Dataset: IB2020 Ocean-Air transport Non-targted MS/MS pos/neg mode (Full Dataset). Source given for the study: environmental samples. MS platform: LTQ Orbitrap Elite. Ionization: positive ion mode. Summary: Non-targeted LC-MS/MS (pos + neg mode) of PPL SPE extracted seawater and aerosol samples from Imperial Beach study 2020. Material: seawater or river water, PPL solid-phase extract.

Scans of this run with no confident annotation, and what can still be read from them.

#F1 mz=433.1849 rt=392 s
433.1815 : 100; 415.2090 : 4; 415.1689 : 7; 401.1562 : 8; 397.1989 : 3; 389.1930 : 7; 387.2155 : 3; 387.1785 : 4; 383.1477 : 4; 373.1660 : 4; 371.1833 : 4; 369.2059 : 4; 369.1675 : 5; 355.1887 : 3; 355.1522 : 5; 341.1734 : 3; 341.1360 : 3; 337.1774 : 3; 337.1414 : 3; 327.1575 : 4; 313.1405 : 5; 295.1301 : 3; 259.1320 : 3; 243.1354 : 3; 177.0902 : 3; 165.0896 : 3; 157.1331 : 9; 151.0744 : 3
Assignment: Ion C23H29O8+, likely [M+H]+ of C23H28O8; structure open. This scan alone may not settle the call. Estimated probability 0.72.
Candidates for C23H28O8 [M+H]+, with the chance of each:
- Salvinorin A, COC(=O)C1CC(OC(C)=O)C(=O)C2C1(C)CCC1C(=O)OC(c3ccoc3)CC12C, p=0.29
- none of these, p=0.71
Fragment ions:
- 151.0744 C9H11O2+
- 165.0896 C10H13O2+
- 177.0902 C11H13O2+
- 259.1320 C16H19O3+
- 327.1575 C20H23O4+
- 337.1414 C21H21O4+ (loss of C2H8O4)
- 337.1774 C22H25O3+ (loss of CH4O5)
- 341.1360 C20H21O5+ (loss of C3H8O3)
- 341.1734 C21H25O4+ (loss of C2H4O4)
- 355.1522 C21H23O5+ (loss of C2H6O3)
- 355.1887 C22H27O4+ (loss of CH2O4)
- 369.1675 C22H25O5+ (loss of CH2O2 + H2O)
- 371.1833 C22H27O5+ (loss of CH2O3)
- 383.1477 C22H23O6+ (loss of CH6O2)
- 387.1785 C22H27O6+ (loss of CH2O2)
- 389.1930 C22H29O6+ (loss of CO2)
- 401.1562 C22H25O7+ (loss of CH4O)
- 433.1815 C23H29O8+ (precursor)

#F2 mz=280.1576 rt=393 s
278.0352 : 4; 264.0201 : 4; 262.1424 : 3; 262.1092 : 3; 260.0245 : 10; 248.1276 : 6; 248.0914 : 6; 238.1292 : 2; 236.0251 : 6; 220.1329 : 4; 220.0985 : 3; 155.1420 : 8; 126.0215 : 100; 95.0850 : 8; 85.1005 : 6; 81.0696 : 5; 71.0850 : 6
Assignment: [M+H]+ of C12H25NO4S; best candidate, uncertain: Tau-C10:0, CCCCCCCCCC(=O)NCCS(=O)(=O)O. Class: Fatty Acyls. Estimated probability 0.55.
Candidates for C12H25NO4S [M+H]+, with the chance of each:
- Tau-C10:0, CCCCCCCCCC(=O)NCCS(=O)(=O)O, p=0.55
- none of these, p=0.45
Fragment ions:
- 71.0850 C5H11+
- 81.0696 C6H9+
- 85.1005 C6H13+
- 95.0850 C7H11+
- 126.0215 C2H8NO3S+
- 155.1420 C10H19O+

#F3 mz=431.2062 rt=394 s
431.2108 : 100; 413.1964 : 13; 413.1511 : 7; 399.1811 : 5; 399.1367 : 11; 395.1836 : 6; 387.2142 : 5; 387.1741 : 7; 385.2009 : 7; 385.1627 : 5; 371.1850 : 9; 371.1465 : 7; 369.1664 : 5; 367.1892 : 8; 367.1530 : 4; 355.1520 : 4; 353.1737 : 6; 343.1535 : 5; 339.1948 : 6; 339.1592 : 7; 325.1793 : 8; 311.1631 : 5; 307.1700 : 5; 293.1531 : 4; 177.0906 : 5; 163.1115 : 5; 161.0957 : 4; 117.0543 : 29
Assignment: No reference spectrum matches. No formula scored well. Neutral losses: 2 H2O to 395.1836, CO2 to 387.2142, C2H6O to 385.1627, CH2O2 + H2O to 367.1892. By mass alone: 163.1115 C11H15O+, 117.0543 C5H9O3+.

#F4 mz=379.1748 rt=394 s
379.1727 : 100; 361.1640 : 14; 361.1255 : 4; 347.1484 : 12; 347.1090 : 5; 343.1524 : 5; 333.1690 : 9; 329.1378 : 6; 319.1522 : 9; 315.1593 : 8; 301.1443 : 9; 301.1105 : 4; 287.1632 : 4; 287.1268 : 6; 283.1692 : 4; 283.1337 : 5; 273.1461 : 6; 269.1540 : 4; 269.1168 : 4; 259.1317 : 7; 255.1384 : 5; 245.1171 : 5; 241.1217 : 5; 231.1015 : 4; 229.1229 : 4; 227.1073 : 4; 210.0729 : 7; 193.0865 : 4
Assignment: Ion C20H27O7+, likely [M+H]+ of C20H26O7; structure open. Estimated probability 0.85.
Fragment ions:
- 231.1015 C14H15O3+
- 241.1217 C16H17O2+
- 245.1171 C15H17O3+
- 259.1317 C16H19O3+
- 269.1168 C17H17O3+
- 287.1268 C17H19O4+ (loss of C3H8O3)
- 287.1632 C18H23O3+ (loss of C2H4O4)
- 319.1522 C18H23O5+ (loss of C2H4O2)
- 329.1378 C19H21O5+ (loss of CH6O2)
- 333.1690 C19H25O5+ (loss of CH2O2)
- 343.1524 C20H23O5+ (loss of 2 H2O)
- 347.1484 C19H23O6+ (loss of CH4O)
- 361.1640 C20H25O6+ (loss of H2O)
- 379.1727 C20H27O7+ (precursor)

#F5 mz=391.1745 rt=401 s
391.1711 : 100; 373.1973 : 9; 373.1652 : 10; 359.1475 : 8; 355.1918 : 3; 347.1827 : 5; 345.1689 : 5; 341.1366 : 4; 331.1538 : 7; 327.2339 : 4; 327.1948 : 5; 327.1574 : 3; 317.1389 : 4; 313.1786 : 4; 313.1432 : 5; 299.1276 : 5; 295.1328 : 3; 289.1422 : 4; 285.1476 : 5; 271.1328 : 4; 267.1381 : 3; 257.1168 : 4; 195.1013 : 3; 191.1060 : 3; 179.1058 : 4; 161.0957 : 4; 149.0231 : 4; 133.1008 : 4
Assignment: Ion C21H27O7+, likely [M+H]+ of C21H26O7; structure open. Estimated probability 0.75.
Candidates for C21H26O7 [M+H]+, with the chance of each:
- Salvinorin B, COC(=O)C1CC(O)C(=O)C2C1(C)CCC1C(=O)OC(c3ccoc3)CC12C, p=0.24
- none of these, p=0.76
Fragment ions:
- 133.1008 C10H13+
- 149.0231 C8H5O3+
- 161.0957 C11H13O+
- 179.1058 C11H15O2+
- 191.1060 C12H15O2+
- 195.1013 C11H15O3+
- 257.1168 C16H17O3+
- 285.1476 C18H21O3+
- 289.1422 C17H21O4+
- 313.1432 C19H21O4+ (loss of C2H6O3)
- 313.1786 C20H25O3+ (loss of CH2O4)
- 327.1574 C20H23O4+ (loss of CH2O2 + H2O)
- 341.1366 C20H21O5+ (loss of CH6O2)
- 345.1689 C20H25O5+ (loss of CH2O2)
- 347.1827 C20H27O5+ (loss of CO2)
- 359.1475 C20H23O6+ (loss of CH4O)
- 391.1711 C21H27O7+ (precursor)

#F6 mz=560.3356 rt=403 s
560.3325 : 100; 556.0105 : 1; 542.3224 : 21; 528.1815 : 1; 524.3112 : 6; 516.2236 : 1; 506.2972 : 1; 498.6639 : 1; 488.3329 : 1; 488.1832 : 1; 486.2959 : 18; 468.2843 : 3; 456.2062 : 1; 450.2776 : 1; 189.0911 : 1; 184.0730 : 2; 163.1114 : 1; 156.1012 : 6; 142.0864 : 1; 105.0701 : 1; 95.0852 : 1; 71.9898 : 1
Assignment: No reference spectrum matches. Tentative formulas, best first: C28H51NO8P+ (76% of fragment height). If right, neutral C28H50NO8P, [M+H]+. Under C28H51NO8P+: fragments: 542.3224 C28H49NO7P+, 524.3112 C28H47NO6P+, 486.2959 C25H45NO6P+, 468.2843 C25H43NO5P+, 184.0730 C5H15NO4P+, 163.1114 C11H15O+, 156.1012 C8H14NO2+. Neutral losses: H2O to 542.3224, 2 H2O to 524.3112.

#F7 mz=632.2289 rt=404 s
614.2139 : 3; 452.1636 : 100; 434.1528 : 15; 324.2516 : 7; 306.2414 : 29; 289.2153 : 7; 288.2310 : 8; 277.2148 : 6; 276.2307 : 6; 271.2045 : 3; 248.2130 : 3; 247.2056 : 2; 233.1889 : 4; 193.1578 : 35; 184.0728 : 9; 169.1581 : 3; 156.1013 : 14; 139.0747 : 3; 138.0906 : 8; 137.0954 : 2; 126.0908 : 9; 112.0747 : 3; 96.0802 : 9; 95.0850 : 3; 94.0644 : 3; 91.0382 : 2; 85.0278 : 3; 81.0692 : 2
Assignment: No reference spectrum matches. Tentative formulas, best first: C38H34NO8+ (100% of fragment height). Neutral losses: C6H12O6 to 452.1636. By mass alone: 156.1013 C8H14NO2+, 138.0906 C8H12NO+, 126.0908 C7H12NO+, 96.0802 C6H10N+.

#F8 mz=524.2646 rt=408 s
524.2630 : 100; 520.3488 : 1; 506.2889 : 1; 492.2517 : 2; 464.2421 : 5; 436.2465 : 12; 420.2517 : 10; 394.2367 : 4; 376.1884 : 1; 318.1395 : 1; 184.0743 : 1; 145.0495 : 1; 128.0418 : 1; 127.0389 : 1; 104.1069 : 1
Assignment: Ion formula probably C30H38NO7+. Estimated probability 0.69.
Fragment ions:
- 104.1069 C5H14NO+
- 127.0389 C6H7O3+
- 145.0495 C6H9O4+
- 184.0743 C12H10NO+
- 376.1884 C24H26NO3+
- 394.2367 C25H32NO3+
- 420.2517 C27H34NO3+
- 436.2465 C27H34NO4+ (loss of C3H4O3)
- 464.2421 C28H34NO5+ (loss of C2H4O2)
- 524.2630 C30H38NO7+ (precursor)

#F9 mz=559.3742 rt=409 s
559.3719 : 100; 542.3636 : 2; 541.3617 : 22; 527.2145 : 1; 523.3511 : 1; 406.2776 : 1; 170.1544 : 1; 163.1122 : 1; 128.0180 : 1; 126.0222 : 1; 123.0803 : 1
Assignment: Ion formula probably C32H51N2O6+. Estimated probability 0.57.
Candidates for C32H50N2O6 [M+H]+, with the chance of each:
- CC1CC(C)CC(C)C(O)C(C#N)=CC=CCC(C2CCCC2C(=O)N2CCOCC2)OC(=O)CC(O)C(C)C1, p=0.12
- CC1(C)CC(C(CC(=O)O)NC(=O)CON=C2C=C3CCC4C(CCC5(C)C4CCC5(C)O)C3(C)CC2)CCO1, p=0.04
- none of these, p=0.84
Fragment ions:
- 541.3617 C32H49N2O5+ (loss of H2O)
- 559.3719 C32H51N2O6+ (precursor)

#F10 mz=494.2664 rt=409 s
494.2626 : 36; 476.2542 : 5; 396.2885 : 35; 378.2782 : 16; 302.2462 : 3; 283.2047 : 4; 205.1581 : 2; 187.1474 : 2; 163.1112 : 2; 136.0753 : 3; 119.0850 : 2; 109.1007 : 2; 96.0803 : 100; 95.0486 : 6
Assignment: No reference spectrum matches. Tentative formulas, best first: C27H41ClNO5+ (100% of fragment height). Neutral losses: H3PO4 to 396.2885. By mass alone: 96.0803 C6H10N+, 95.0486 C6H7O+.

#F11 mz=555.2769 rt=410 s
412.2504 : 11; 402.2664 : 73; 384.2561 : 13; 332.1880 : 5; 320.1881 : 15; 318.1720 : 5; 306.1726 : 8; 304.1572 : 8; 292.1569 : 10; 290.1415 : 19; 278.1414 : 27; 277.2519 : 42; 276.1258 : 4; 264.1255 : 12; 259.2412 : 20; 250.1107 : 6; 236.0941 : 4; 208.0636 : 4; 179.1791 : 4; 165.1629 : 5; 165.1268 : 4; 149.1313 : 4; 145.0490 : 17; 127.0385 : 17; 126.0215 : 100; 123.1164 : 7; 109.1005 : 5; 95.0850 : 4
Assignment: Ion C24H47N2O8S2+, likely [M+H]+ of C24H46N2O8S2; structure open. Estimated probability 0.74.
Fragment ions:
- 95.0850 C7H11+
- 109.1005 C8H13+
- 123.1164 C9H15+
- 126.0215 C2H8NO3S+
- 127.0385 C6H7O3+
- 145.0490 C6H9O4+
- 165.1629 C12H21+
- 236.0941 C9H18NO4S+
- 259.2412 C19H31+
- 264.1255 C11H22NO4S+
- 277.2519 C19H33O+
- 278.1414 C12H24NO4S+
- 290.1415 C13H24NO4S+
- 292.1569 C13H26NO4S+
- 304.1572 C14H26NO4S+
- 306.1726 C14H28NO4S+
- 318.1720 C15H28NO4S+
- 320.1881 C15H30NO4S+
- 332.1880 C16H30NO4S+
- 402.2664 C21H40NO4S+
- 412.2504 C22H38NO4S+

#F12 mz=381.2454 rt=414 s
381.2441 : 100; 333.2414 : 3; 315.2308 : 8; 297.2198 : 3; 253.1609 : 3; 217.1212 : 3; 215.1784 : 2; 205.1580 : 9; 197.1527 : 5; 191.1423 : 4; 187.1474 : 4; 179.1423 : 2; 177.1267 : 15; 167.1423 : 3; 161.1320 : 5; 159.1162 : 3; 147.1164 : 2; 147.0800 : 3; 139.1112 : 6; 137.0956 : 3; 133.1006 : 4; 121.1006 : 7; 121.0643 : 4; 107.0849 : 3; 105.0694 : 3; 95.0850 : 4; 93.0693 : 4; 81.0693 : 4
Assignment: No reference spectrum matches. Tentative formulas, best first: C22H37O3S+ (100% of fragment height). Under C22H37O3S+: fragment formulas: 333.2414 C21H33O3+, 315.2308 C21H31O2+, 297.2198 C21H29O+, 253.1609 C15H25OS+, 217.1212 C14H17O2+, 215.1784 C16H23+, 205.1580 C14H21O+, 197.1527 C12H21O2+, 191.1423 C13H19O+, 187.1474 C14H19+, 179.1423 C12H19O+, 177.1267 C12H17O+, 167.1423 C11H19O+, 161.1320 C12H17+, 159.1162 C12H15+, 147.1164 C11H15+, 147.0800 C10H11O+, 139.1112 C9H15O+, 137.0956 C9H13O+, 133.1006 C10H13+, 121.1006 C9H13+, 121.0643 C8H9O+, 107.0849 C8H11+, 105.0694 C8H9+, 95.0850 C7H11+, 93.0693 C7H9+, 81.0693 C6H9+. Neutral losses: CH4S to 333.2414.

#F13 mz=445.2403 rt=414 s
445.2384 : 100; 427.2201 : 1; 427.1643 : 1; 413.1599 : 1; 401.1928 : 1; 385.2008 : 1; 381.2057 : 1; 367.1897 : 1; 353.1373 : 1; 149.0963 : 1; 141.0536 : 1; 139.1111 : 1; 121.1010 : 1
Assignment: Ion formula probably C20H38NaO9+. Another ion of the same compound would help confirm this.

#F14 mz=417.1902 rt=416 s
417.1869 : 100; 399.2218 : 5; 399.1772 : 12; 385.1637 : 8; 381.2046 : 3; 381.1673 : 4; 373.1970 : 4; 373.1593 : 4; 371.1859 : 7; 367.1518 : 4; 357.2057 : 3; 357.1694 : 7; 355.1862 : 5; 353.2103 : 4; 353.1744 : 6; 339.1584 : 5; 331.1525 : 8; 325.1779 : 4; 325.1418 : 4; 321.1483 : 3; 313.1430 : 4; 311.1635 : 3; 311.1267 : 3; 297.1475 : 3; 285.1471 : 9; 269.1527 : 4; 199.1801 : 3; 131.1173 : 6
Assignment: Ion formula probably C23H29O7+. This scan alone may not settle the call. Estimated probability 0.79.
Fragment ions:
- 269.1527 C18H21O2+
- 285.1471 C18H21O3+
- 297.1475 C19H21O3+
- 311.1267 C19H19O4+
- 311.1635 C20H23O3+
- 313.1430 C19H21O4+
- 321.1483 C21H21O3+ (loss of C2H8O4)
- 325.1418 C20H21O4+ (loss of C3H8O3)
- 325.1779 C21H25O3+ (loss of C2H4O4)
- 331.1525 C19H23O5+ (loss of C4H6O2)
- 339.1584 C21H23O4+ (loss of C2H6O3)
- 353.1744 C22H25O4+ (loss of CH2O2 + H2O)
- 357.1694 C21H25O5+ (loss of C2H4O2)
- 367.1518 C22H23O5+ (loss of CH6O2)
- 381.1673 C23H25O5+ (loss of 2 H2O)
- 385.1637 C22H25O6+ (loss of CH4O)
- 399.1772 C23H27O6+ (loss of H2O)
- 417.1869 C23H29O7+ (precursor)

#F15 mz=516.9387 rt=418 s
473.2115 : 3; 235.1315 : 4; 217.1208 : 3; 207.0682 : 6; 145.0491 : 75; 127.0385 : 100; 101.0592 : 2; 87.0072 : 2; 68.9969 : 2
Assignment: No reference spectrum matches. No formula scored well. By mass alone: 145.0491 C6H9O4+, 127.0385 C6H7O3+.

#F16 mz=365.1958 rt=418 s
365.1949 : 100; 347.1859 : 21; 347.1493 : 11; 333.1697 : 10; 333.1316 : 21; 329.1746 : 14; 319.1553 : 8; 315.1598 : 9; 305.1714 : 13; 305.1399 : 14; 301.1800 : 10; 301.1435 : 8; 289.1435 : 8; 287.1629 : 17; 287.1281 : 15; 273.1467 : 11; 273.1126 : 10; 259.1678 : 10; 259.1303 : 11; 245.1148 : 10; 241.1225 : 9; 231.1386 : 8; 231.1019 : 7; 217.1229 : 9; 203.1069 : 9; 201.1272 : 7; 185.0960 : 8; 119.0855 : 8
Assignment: Ion formula C20H29O6+; adduct and structure open. This scan alone may not settle the call.

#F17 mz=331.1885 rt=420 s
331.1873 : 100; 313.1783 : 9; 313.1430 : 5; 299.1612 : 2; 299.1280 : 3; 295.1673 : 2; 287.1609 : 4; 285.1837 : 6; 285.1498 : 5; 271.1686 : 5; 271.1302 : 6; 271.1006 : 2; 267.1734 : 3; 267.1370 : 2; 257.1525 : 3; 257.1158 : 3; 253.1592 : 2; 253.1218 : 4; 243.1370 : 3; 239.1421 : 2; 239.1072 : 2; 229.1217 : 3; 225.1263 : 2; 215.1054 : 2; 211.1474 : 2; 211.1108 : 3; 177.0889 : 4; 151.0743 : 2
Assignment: Ion formula probably C20H27O4+. Estimated probability 0.79.
Fragment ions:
- 151.0743 C9H11O2+
- 211.1108 C15H15O+
- 211.1474 C16H19+
- 215.1054 C14H15O2+
- 225.1263 C16H17O+
- 229.1217 C15H17O2+
- 239.1421 C17H19O+ (loss of C3H8O3)
- 243.1370 C16H19O2+ (loss of C4H8O2)
- 253.1218 C17H17O2+ (loss of C3H10O2)
- 257.1158 C16H17O3+ (loss of C4H10O)
- 257.1525 C17H21O2+ (loss of C3H6O2)
- 267.1370 C18H19O2+ (loss of C2H8O2)
- 267.1734 C19H23O+ (loss of CH2O2 + H2O)
- 271.1686 C18H23O2+ (loss of C2H4O2)
- 285.1837 C19H25O2+ (loss of CH2O2)
- 295.1673 C20H23O2+ (loss of 2 H2O)
- 313.1783 C20H25O3+ (loss of H2O)
- 331.1873 C20H27O4+ (precursor)

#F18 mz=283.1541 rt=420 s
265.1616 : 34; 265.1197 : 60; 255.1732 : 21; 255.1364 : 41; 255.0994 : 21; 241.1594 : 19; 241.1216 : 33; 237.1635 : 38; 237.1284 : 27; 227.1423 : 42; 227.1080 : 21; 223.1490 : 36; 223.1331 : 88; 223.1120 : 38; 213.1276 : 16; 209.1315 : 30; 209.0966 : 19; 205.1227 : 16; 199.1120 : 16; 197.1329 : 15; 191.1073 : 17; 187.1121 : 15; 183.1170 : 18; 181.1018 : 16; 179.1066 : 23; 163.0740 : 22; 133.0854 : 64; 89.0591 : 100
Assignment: Ion C15H23O5+, likely [M+H]+ of C15H22O5; structure open.

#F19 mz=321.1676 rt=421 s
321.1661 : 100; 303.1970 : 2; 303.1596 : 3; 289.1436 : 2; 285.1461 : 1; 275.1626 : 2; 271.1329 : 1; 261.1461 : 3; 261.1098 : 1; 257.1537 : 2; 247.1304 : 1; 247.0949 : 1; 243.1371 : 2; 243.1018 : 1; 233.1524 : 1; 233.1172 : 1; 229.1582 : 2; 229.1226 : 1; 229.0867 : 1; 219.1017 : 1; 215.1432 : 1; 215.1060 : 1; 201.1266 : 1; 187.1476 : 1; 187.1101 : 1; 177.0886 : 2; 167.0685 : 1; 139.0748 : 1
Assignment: Ion formula probably C16H26NaO5+. This scan alone may not settle the call.
